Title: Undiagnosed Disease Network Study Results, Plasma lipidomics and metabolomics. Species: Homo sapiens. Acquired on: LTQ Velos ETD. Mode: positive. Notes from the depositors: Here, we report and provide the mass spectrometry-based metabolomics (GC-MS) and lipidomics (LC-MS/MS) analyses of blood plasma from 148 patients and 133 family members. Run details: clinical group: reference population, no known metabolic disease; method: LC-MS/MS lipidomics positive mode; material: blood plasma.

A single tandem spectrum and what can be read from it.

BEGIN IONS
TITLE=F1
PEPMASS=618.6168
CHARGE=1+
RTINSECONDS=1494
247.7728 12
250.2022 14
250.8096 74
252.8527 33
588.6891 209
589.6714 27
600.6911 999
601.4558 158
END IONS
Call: Likely inorganic or metal-containing ion.
